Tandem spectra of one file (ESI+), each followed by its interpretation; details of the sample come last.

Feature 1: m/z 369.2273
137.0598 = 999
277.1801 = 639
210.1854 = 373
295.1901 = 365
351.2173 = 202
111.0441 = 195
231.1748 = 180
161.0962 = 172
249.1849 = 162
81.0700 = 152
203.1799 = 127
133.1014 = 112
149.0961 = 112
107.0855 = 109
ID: Likely formula C20H32O6 ([M+H]+, ion C20H33O6+). Confidence 0.80. RT = 8.2 min

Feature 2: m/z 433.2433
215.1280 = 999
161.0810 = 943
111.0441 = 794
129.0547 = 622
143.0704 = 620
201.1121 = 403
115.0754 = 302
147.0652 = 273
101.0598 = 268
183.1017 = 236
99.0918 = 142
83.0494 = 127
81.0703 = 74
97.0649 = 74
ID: Likely formula C21H36O9 ([M+H]+, ion C21H37O9+). Confidence 0.73. RT = 8.8 min

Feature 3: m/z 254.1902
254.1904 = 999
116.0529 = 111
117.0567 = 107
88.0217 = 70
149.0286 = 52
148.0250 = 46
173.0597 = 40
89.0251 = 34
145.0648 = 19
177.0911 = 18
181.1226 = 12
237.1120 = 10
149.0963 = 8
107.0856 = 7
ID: Fragments with one fitting formula: 107.0856 C8H11+. RT = 8.4 min

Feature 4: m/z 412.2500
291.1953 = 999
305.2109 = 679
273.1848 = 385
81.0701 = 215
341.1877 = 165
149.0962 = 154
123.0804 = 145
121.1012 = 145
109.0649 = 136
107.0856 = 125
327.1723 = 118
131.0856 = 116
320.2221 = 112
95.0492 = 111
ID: Ranked ion formulas (unconfirmed): C25H34NO4+ (87% of fragment height). Fragments with one fitting formula: 149.0962 C10H13O+, 123.0804 C8H11O+, 81.0701 C6H9+. RT = 8.1 min

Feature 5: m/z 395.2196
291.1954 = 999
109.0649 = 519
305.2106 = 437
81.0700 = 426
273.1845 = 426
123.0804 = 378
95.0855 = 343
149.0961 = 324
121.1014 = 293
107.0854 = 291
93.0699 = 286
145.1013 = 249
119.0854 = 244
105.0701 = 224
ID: Ranked ion formulas (unconfirmed): C23H32NaO4+ (100% of fragment height). Fragments with one fitting formula: 123.0804 C8H11O+, 109.0649 C7H9O+, 81.0700 C6H9+. RT = 8.8 min

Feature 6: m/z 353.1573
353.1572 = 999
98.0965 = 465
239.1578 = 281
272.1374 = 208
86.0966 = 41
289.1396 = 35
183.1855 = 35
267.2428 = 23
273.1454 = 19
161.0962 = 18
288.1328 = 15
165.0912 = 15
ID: Tentative composition C16H26NaO7+. This ion alone may not settle the call. RT = 8.6 min

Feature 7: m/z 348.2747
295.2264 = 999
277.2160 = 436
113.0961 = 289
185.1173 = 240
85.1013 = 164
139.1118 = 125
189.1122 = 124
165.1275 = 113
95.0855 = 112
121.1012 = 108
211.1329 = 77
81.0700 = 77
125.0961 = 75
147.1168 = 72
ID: Tentatively the lipid FA 18:1;O3 (C18H34O5, [M+NH4]+). Confidence 0.58. RT = 8.2 min

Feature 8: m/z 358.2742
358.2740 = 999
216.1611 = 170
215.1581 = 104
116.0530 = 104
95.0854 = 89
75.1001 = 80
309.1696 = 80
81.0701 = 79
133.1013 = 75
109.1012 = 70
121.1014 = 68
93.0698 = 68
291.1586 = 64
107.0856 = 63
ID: Main product ions: 133.1013 C10H13+, 109.1012 C8H13+, 95.0854 C7H11+, 81.0701 C6H9+. Tentative composition C23H36NO2+. Confidence 0.60. RT = 8.3 min

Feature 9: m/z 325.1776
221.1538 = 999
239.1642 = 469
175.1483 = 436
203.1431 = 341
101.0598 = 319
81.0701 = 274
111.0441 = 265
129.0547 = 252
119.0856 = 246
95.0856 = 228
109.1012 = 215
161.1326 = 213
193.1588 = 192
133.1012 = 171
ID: Tentative composition C14H30O6P+. This ion alone may not settle the call. Confidence 0.65. RT = 8.2 min

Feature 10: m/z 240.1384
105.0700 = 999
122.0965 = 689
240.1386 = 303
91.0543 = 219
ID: [M+H]+ of C16H17NO, probably 2-phenyl-N-(2-phenylethyl)acetamide, O=C(Cc1ccccc1)NCCc1ccccc1. Likely class: Benzene and substituted derivatives. Confidence 0.72. RT = 8.4 min.
Candidates for C16H17NO [M+H]+, with the chance of each: 2-phenyl-N-(2-phenylethyl)acetamide, O=C(Cc1ccccc1)NCCc1ccccc1 72% | other 28%

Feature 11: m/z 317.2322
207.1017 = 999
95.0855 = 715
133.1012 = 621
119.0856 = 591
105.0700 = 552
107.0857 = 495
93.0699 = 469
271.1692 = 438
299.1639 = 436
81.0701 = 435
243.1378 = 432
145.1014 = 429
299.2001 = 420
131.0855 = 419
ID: Peaks explained: 133.1012 C10H13+, 119.0856 C9H11+, 107.0857 C8H11+, 105.0700 C8H9+, 95.0855 C7H11+, 93.0699 C7H9+. Likely formula C17H32O5 ([M+H]+, ion C17H33O5+). Confidence 0.85. RT = 8.5 min

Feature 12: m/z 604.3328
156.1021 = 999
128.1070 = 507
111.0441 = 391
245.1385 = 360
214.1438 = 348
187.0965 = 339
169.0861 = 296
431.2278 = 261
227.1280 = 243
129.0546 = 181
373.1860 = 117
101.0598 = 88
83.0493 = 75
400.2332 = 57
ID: Likely formula C29H49NO12 ([M+H]+, ion C29H50NO12+). Likely class: Carboxylic acids and derivatives. Confidence 0.86. RT = 8.7 min

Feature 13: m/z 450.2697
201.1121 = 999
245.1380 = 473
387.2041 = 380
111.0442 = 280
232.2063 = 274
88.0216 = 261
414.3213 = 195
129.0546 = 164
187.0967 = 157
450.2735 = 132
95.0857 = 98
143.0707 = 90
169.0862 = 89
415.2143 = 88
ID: Tentative composition C21H40NO9+. Confidence 0.68. RT = 8.2 min

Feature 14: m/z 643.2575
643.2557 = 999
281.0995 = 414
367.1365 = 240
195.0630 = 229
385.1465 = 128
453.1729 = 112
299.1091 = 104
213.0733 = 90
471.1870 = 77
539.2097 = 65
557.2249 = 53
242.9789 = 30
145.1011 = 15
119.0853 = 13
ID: [M+Na]+ of C28H44O15, probably CC(O)CC(=O)OC(C)CC(=O)OC(C)CC(=O)OC(C)CC(=O)OC(C)CC(=O)OC(C)CC(=O)OC(C)CC(=O)O. Likely class: Carboxylic acids and derivatives. Confidence 0.78. RT = 8.8 min.
Candidates for C28H44O15 [M+Na]+, with the chance of each: CC(O)CC(=O)OC(C)CC(=O)OC(C)CC(=O)OC(C)CC(=O)OC(C)CC(=O)OC(C)CC(=O)OC(C)CC(=O)O 78% | other 22%

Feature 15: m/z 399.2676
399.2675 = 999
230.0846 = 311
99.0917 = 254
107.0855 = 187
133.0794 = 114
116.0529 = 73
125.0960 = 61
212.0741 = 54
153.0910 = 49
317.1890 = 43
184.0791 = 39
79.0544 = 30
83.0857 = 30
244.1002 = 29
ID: Ranked ion formulas (unconfirmed): C21H39N2O3S+ (100% of fragment height). Top candidate: [M+H]+ of C21H38N2O3S. Fragments with one fitting formula: 125.0960 C8H13O+, 107.0855 C8H11+, 99.0917 C5H11N2+. RT = 8.3 min

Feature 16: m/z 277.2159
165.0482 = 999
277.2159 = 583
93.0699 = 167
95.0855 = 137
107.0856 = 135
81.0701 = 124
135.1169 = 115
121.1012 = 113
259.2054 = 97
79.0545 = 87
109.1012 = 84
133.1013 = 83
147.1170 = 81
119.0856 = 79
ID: Composition C18H29O2+; not identified further. This scan alone may not settle the call. RT = 8.2 min

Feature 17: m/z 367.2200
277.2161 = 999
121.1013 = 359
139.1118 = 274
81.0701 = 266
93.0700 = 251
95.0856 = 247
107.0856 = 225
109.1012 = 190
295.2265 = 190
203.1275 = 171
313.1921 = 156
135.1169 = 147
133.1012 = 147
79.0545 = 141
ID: Fragments with one fitting formula: 139.1118 C9H15O+, 121.1013 C9H13+, 81.0701 C6H9+. RT = 8.8 min

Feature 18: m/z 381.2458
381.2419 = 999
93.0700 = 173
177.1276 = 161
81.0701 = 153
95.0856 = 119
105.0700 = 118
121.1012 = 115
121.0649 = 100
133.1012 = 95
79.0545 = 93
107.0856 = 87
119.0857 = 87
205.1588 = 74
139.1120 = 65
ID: Ranked ion formulas (unconfirmed): C22H37O3S+ (100% of fragment height). Fragments with one fitting formula: 95.0856 C7H11+, 93.0700 C7H9+, 81.0701 C6H9+. RT = 8.2 min

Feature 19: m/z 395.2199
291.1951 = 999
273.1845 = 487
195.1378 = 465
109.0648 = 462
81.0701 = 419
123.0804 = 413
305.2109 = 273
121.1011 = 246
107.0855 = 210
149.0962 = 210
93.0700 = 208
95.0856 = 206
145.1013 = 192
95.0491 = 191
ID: Fragments with one fitting formula: 123.0804 C8H11O+, 109.0648 C7H9O+, 81.0701 C6H9+. RT = 8.3 min

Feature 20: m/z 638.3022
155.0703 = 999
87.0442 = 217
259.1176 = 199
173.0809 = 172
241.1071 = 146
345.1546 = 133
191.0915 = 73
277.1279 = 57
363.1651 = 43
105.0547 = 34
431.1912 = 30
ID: Fragment formulas: 259.1176 C12H19O6+, 155.0703 C8H11O3+, 87.0442 C4H7O2+. [M+NH4]+ of C28H44O15, probably CC(O)CC(=O)OC(C)CC(=O)OC(C)CC(=O)OC(C)CC(=O)OC(C)CC(=O)OC(C)CC(=O)OC(C)CC(=O)O. Likely class: Carboxylic acids and derivatives. Confidence 0.75. RT = 8.8 min.
Candidates for C28H44O15 [M+NH4]+, with the chance of each: CC(O)CC(=O)OC(C)CC(=O)OC(C)CC(=O)OC(C)CC(=O)OC(C)CC(=O)OC(C)CC(=O)OC(C)CC(=O)O 75% | other 25%

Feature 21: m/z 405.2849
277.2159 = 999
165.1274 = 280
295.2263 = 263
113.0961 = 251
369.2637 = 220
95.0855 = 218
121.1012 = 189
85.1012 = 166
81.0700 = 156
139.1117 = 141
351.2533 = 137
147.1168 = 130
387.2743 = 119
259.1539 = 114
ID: Tentatively the lipid MG 18:1;O3 (C21H40O7, [M+H]+). Confidence 0.54. RT = 8.3 min

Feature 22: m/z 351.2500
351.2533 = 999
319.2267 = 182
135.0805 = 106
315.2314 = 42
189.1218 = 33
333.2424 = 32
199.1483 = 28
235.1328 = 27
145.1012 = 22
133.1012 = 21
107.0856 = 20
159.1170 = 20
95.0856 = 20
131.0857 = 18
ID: Fragments with one fitting formula: 145.1012 C11H13+, 135.0805 C9H11O+, 133.1012 C10H13+. RT = 8.7 min

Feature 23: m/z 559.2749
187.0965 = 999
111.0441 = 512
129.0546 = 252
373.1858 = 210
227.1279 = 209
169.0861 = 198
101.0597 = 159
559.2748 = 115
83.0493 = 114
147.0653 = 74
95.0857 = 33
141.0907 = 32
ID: Ranked ion formulas (unconfirmed): C27H43O12+ (98% of fragment height). Fragments with one fitting formula: 129.0546 C6H9O3+, 111.0441 C6H7O2+, 101.0597 C5H9O2+. RT = 8.6 min

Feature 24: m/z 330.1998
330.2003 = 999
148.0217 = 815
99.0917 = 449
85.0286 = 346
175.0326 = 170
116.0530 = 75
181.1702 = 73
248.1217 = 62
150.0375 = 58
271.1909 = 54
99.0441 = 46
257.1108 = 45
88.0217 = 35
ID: Tentative composition C19H28N3S+. Confidence 0.53. RT = 8.5 min

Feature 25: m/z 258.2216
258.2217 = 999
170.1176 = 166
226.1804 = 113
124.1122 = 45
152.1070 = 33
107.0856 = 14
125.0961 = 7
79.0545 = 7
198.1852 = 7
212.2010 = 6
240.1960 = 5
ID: Fragments with one fitting formula: 124.1122 C8H14N+, 107.0856 C8H11+. RT = 8.4 min

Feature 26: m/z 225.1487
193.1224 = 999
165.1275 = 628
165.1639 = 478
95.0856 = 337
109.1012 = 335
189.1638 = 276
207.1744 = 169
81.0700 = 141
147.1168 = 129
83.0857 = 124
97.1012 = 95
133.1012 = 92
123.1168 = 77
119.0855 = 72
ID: Main product ions: 193.1224 C12H17O2+, 165.1275 C11H17O+, 147.1168 C11H15+, 109.1012 C8H13+, 95.0856 C7H11+, 81.0700 C6H9+. Likely formula C13H20O3 ([M+H]+, ion C13H21O3+). Confidence 0.90. RT = 8.3 min

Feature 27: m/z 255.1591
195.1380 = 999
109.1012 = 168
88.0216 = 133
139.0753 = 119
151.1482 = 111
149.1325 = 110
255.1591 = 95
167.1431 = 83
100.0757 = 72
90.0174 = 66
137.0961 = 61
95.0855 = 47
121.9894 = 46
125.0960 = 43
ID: Fragments: 195.1380 C12H19O2+, 167.1431 C11H19O+, 151.1482 C11H19+, 149.1325 C11H17+, 139.0753 C8H11O2+, 109.1012 C8H13+. Likely formula C14H22O4 ([M+H]+, ion C14H23O4+). Confidence 0.90. RT = 8.4 min

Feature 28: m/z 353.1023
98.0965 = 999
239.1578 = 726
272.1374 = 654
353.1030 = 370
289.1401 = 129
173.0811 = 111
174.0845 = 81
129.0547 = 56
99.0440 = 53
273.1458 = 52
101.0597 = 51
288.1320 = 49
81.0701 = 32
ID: Fragments with one fitting formula: 173.0811 C8H13O4+, 129.0547 C6H9O3+, 98.0965 C6H12N+. RT = 8.7 min

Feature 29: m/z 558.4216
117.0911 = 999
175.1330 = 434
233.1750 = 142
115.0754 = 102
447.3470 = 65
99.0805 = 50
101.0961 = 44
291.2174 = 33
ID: Fragment formulas: 233.1750 C12H25O4+, 175.1330 C9H19O3+, 117.0911 C6H13O2+, 115.0754 C6H11O2+. [M+NH4]+ of C27H56O10; best candidate, uncertain: PPG (9), CC(O)COC(C)COC(C)COC(C)COC(C)COC(C)COC(C)COC(C)COC(C)CO. Likely class: Organooxygen compounds. Confidence 0.67. RT = 8.4 min.
Candidates for C27H56O10 [M+NH4]+, with the chance of each: PPG (9), CC(O)COC(C)COC(C)COC(C)COC(C)COC(C)COC(C)COC(C)COC(C)CO 67% | other 33%

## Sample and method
Source given for the study: environmental samples
MS platform: Q Exactive
Study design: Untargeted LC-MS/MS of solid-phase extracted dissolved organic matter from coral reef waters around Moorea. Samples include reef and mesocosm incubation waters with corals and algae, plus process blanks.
Setting: coral reef, Moorea
Extract: solid-phase extraction (PPL)
Material: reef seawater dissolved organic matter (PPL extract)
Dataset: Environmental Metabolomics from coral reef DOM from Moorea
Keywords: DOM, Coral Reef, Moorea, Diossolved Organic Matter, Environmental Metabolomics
